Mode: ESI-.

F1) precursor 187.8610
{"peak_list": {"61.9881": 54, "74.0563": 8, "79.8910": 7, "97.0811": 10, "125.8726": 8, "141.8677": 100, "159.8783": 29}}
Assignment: Likely inorganic or metal-containing ion. Eluted at 811 s. CE 35.

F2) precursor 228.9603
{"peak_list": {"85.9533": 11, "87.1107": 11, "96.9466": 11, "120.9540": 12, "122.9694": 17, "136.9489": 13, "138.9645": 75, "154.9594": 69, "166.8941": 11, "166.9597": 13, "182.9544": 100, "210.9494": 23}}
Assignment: Likely inorganic or metal-containing ion. Eluted at 811 s. CE 35.

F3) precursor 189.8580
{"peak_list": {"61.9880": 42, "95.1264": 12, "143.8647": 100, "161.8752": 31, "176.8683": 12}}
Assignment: Likely inorganic or metal-containing ion. This scan alone may not settle the call. Eluted at 812 s. CE 35.

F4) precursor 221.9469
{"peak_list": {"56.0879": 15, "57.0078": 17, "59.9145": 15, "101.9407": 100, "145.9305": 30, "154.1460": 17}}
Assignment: Likely inorganic or metal-containing ion. Eluted at 812 s. CE 35.

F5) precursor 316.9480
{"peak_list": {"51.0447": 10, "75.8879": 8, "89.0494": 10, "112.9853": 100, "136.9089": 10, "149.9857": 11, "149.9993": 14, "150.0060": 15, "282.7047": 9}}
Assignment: Likely inorganic or metal-containing ion. Eluted at 812 s. CE 35.

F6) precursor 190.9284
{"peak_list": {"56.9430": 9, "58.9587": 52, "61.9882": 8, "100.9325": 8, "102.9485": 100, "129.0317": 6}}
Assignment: Likely inorganic or metal-containing ion. Eluted at 812 s. CE 35.

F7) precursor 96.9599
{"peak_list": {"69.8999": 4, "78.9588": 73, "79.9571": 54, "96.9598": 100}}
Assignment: Likely inorganic or metal-containing ion. This scan alone may not settle the call. Eluted at 813 s. CE 35.

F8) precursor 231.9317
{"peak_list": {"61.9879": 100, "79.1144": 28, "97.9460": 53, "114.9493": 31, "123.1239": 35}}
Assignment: Likely inorganic or metal-containing ion. Eluted at 813 s. CE 35.

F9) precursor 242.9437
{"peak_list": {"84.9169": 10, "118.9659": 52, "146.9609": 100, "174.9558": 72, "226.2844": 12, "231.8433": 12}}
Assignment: Likely inorganic or metal-containing ion. This scan alone may not settle the call. Eluted at 813 s. CE 35.

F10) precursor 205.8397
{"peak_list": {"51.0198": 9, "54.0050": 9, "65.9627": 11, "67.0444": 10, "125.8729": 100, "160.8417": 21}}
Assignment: Likely inorganic or metal-containing ion. This scan alone may not settle the call. Eluted at 813 s. CE 35.

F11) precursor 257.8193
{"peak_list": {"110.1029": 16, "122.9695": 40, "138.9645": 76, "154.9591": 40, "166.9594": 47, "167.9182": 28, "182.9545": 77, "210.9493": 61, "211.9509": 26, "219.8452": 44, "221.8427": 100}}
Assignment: Likely inorganic or metal-containing ion. Eluted at 813 s. CE 35.

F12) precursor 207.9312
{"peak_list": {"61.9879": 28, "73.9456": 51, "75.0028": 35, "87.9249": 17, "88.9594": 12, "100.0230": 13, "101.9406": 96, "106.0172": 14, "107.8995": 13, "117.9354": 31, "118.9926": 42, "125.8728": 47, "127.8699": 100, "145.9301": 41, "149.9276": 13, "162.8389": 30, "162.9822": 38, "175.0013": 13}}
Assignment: Likely inorganic or metal-containing ion. Eluted at 815 s. CE 35.

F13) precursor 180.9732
{"peak_list": {"77.1090": 10, "92.9197": 19, "92.9935": 48, "112.9853": [100, "C2F3O2- (loss of CHNaO2)"], "136.9833": [32, "C2HF3NaO2- (loss of CO2)"]}}
Assignment: Tentatively Trifluoroacetic acid, O=C(O)C(F)(F)F (C2HF3O2, [M-H+HCOONa]-). Another ion of the same compound would help confirm this. Eluted at 815 s. CE 35.

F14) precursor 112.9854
{"peak_list": {"68.9955": [100, "CF3- (loss of CO2)"]}}
Assignment: [M-H]- of C2HF3O2, probably Trifluoroacetic acid, O=C(O)C(F)(F)F. Likely class: Carboxylic acids and derivatives. Eluted at 816 s. CE 35.
Structure candidates for C2HF3O2 [M-H]-, most likely first: Trifluoroacetic acid, O=C(O)C(F)(F)F: 81% | something else: 19%

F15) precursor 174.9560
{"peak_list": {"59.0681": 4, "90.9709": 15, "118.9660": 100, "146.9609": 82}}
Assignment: Likely calcium adduct ion: CaC3H3O6-. Eluted at 816 s. CE 35.

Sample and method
Organism or sample type: Vibrio cholerae
Mass spectrometer: Thermo Fusion Orbitrap
Strain: N16961 background
Method: rp neg
Material: bacterial cells
Data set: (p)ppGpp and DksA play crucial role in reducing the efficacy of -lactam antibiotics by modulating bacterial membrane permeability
